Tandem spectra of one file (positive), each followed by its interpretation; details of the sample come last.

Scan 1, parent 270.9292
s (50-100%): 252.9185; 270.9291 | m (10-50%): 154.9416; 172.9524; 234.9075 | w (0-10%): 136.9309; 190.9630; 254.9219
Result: Likely inorganic or metal-containing ion. Observed at 130 s.

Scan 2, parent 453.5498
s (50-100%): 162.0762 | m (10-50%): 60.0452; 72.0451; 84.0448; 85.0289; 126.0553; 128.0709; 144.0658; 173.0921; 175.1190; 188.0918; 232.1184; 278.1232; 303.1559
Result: Small ions: 173.0921 C7H13N2O3+, 144.0658 C6H10NO3+, 128.0709 C6H10NO2+, 126.0553 C6H8NO2+, 85.0289 C4H5O2+, 84.0448 C4H6NO+, 72.0451 C3H6NO+. Observed at 498 s.

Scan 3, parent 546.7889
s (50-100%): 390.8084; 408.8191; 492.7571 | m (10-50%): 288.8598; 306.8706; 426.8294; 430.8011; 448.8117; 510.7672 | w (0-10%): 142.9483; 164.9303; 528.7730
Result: Likely inorganic or metal-containing ion. Observed at 106 s.

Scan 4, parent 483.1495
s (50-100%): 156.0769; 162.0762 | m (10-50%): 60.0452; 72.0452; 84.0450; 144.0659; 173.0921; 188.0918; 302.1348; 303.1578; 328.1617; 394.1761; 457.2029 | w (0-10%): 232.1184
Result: Small ions: 173.0921 C7H13N2O3+, 156.0769 C6H10N3O2+, 144.0659 C6H10NO3+, 84.0450 C4H6NO+. Observed at 249 s.

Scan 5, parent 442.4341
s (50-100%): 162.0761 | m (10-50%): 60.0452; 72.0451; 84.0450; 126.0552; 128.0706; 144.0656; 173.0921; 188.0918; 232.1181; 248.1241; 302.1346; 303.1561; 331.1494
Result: Small ions: 173.0921 C7H13N2O3+, 144.0656 C6H10NO3+, 128.0706 C6H10NO2+, 126.0552 C6H8NO2+, 84.0450 C4H6NO+, 72.0451 C3H6NO+. Observed at 326 s.

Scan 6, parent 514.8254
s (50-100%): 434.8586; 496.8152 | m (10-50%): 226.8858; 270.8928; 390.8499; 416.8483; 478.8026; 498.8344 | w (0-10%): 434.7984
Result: Likely inorganic or metal-containing ion. Observed at 116 s.

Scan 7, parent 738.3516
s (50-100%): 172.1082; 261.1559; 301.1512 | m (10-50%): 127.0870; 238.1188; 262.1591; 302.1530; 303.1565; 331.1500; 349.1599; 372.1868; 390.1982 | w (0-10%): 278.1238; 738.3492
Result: Tentative formulas, best first: C36H48N7O10+ 0.38. Small ions: 172.1082 C7H14N3O2+, 127.0870 C6H11N2O+. Observed at 450 s.

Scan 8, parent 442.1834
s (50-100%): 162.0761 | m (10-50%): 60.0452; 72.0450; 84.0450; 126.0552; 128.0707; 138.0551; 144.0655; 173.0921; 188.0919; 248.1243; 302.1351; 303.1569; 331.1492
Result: Small ions: 173.0921 C7H13N2O3+, 144.0655 C6H10NO3+, 138.0551 C7H8NO2+, 128.0707 C6H10NO2+, 126.0552 C6H8NO2+, 84.0450 C4H6NO+, 72.0450 C3H6NO+. Observed at 329 s.

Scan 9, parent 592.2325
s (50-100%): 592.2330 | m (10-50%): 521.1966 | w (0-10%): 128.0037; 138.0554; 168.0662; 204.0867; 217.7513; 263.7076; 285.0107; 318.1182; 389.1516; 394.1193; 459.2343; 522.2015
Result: Small ions: 168.0662 C8H10NO3+, 138.0554 C7H8NO2+. Observed at 445 s.

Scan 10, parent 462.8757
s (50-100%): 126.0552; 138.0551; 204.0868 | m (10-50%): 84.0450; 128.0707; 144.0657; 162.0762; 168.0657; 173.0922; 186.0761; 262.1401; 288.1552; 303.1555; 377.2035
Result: Small ions: 173.0922 C7H13N2O3+, 168.0657 C8H10NO3+, 144.0657 C6H10NO3+, 138.0551 C7H8NO2+, 128.0707 C6H10NO2+, 126.0552 C6H8NO2+, 84.0450 C4H6NO+. Observed at 542 s.

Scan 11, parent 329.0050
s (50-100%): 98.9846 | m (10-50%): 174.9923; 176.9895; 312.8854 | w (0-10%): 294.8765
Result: Tentatively sultiame, NS(=O)(=O)c1ccc(N2CCCCS2(=O)=O)cc1 or a related isomer (C10H14N2O4S2, [M+K]+). Observed at 222 s.
Assigned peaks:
- m/z 176.9895 C6H6KN2S+
- m/z 98.9846 C2H4KO2+
Candidates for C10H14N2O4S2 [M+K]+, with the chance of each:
- 0.49 sultiame, NS(=O)(=O)c1ccc(N2CCCCS2(=O)=O)cc1
- 0.51 other

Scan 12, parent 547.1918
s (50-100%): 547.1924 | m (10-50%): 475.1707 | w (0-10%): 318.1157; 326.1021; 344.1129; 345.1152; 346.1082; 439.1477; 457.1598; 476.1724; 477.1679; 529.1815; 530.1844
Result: Tentative formulas, best first: C30H31N2O6S+ 0.11. Observed at 204 s.

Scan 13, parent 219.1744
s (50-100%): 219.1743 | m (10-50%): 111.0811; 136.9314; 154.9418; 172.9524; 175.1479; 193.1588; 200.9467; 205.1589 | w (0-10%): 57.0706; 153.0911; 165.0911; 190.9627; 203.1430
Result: Ion formula C15H23O+; adduct and structure open. Observed at 172 s.

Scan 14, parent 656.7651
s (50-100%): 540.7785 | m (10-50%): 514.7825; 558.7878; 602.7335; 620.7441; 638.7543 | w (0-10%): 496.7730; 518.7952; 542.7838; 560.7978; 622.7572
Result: Likely inorganic or metal-containing ion. Observed at 114 s.

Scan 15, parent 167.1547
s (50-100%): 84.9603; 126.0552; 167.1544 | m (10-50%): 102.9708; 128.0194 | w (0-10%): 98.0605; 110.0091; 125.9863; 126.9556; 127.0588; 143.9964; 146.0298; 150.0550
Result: Not annotated. Observed at 102 s.

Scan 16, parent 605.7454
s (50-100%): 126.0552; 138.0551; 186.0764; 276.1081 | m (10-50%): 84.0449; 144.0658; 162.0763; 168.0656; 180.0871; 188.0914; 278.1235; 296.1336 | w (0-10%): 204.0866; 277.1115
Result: Small ions: 168.0656 C8H10NO3+, 162.0763 C6H12NO4+, 144.0658 C6H10NO3+, 138.0551 C7H8NO2+, 126.0552 C6H8NO2+, 84.0449 C4H6NO+. Observed at 509 s.

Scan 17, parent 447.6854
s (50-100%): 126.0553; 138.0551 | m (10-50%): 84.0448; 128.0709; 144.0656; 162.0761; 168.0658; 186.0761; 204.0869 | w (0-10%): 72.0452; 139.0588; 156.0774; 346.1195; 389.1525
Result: Small ions: 168.0658 C8H10NO3+, 144.0656 C6H10NO3+, 138.0551 C7H8NO2+, 128.0709 C6H10NO2+, 126.0553 C6H8NO2+, 84.0448 C4H6NO+. Observed at 363 s.

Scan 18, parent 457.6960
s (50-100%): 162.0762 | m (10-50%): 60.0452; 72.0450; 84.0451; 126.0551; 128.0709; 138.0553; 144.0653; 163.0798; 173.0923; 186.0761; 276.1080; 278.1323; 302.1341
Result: Small ions: 173.0923 C7H13N2O3+, 144.0653 C6H10NO3+, 138.0553 C7H8NO2+, 128.0709 C6H10NO2+, 126.0551 C6H8NO2+, 84.0451 C4H6NO+, 72.0450 C3H6NO+. Observed at 530 s.

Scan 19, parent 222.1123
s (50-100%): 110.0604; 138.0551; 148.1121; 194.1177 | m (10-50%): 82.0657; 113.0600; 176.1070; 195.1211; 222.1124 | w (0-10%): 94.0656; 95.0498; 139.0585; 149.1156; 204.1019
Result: Ion C12H16NO3+, likely [M+H]+ of C12H15NO3; structure open. Observed at 495 s.
Assigned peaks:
- m/z 222.1124 C12H16NO3+ precursor
- m/z 204.1019 C12H14NO2+ loss of H2O
- m/z 194.1177 C11H16NO2+ loss of CO
- m/z 176.1070 C11H14NO+ loss of CH2O2
- m/z 148.1121 C10H14N+ loss of C2H2O3
- m/z 138.0551 C7H8NO2+ loss of C5H8O
- m/z 113.0600 C6H9O2+
- m/z 110.0604 C6H8NO+
- m/z 95.0498 C6H7O+
- m/z 94.0656 C6H8N+
- m/z 82.0657 C5H8N+

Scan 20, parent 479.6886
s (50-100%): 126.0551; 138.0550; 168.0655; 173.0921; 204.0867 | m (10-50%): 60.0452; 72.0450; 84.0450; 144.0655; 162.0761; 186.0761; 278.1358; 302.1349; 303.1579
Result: Small ions: 173.0921 C7H13N2O3+, 168.0655 C8H10NO3+, 144.0655 C6H10NO3+, 138.0550 C7H8NO2+, 126.0551 C6H8NO2+, 84.0450 C4H6NO+, 72.0450 C3H6NO+. Observed at 373 s.

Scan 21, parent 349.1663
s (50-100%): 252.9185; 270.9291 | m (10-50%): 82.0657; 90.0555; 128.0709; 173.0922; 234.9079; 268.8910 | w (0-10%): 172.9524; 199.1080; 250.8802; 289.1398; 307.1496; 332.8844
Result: Small ions: 128.0709 C6H10NO2+, 90.0555 C3H8NO2+, 82.0657 C5H8N+. Observed at 180 s.

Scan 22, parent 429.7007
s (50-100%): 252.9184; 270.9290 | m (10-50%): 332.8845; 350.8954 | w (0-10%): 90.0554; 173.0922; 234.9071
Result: Likely inorganic or metal-containing ion. Observed at 186 s.

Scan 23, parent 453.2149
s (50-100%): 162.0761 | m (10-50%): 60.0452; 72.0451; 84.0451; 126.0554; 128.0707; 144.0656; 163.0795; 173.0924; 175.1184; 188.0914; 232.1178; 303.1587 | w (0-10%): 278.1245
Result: Small ions: 173.0924 C7H13N2O3+, 144.0656 C6H10NO3+, 128.0707 C6H10NO2+, 126.0554 C6H8NO2+, 84.0451 C4H6NO+, 72.0451 C3H6NO+. Observed at 498 s.

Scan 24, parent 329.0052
s (50-100%): 98.9846 | m (10-50%): 174.9926; 176.9896; 312.8845
Result: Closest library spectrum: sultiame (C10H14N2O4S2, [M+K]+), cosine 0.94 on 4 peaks; too weak to name it. Observed at 456 s.

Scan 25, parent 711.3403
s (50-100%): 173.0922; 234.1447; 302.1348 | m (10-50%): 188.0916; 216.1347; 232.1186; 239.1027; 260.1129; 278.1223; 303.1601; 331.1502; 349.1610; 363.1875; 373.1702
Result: Tentative formulas, best first: C35H47N6O10+ 0.24. Small ions: 173.0922 C7H13N2O3+. Observed at 314 s.

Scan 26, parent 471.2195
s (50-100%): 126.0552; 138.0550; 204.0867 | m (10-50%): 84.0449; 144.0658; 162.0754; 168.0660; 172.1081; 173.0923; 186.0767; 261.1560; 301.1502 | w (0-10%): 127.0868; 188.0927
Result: Small ions: 173.0923 C7H13N2O3+, 172.1081 C7H14N3O2+, 168.0660 C8H10NO3+, 144.0658 C6H10NO3+, 138.0550 C7H8NO2+, 127.0868 C6H11N2O+, 126.0552 C6H8NO2+, 84.0449 C4H6NO+. Observed at 563 s.

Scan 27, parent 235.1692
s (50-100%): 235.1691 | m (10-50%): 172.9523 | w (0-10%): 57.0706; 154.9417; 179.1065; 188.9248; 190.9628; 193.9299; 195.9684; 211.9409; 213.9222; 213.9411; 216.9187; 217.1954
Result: Small ions: 57.0706 C4H9+. Observed at 173 s.

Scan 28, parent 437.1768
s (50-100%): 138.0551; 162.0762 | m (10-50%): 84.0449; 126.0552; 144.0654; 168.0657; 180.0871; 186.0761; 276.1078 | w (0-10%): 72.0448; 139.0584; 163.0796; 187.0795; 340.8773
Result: Tentative formulas, best first: C21H29N2O6S+ 0.22. Small ions: 168.0657 C8H10NO3+, 144.0654 C6H10NO3+, 138.0551 C7H8NO2+, 126.0552 C6H8NO2+, 84.0449 C4H6NO+. Observed at 376 s.

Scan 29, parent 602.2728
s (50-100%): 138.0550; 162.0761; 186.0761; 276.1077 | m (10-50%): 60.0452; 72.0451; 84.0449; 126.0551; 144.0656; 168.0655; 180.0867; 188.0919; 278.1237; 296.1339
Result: Small ions: 168.0655 C8H10NO3+, 144.0656 C6H10NO3+, 138.0550 C7H8NO2+, 126.0551 C6H8NO2+, 84.0449 C4H6NO+, 72.0451 C3H6NO+. Observed at 543 s.

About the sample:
Organism: Clostridium difficile
Instrument: UHPLC dionex 3000- qExactive Focus
Study design: Peptidoglycan muropeptide composition of Clostridium difficile 630Δerm and N-deacetylase mutants (pgdA, pgdB, csfV/pdaV, double and triple) was compared. The aim was to identify which enzymes N-deacetylate peptidoglycan, including complemented strains.
Run details: material: peptidoglycan muropeptides from vegetative cells; time: 6 h exponential growth; medium: sporulation medium; strain: 630Δerm
Dataset: 2020 LCMS CdifficilePGs deacetylation
Accession: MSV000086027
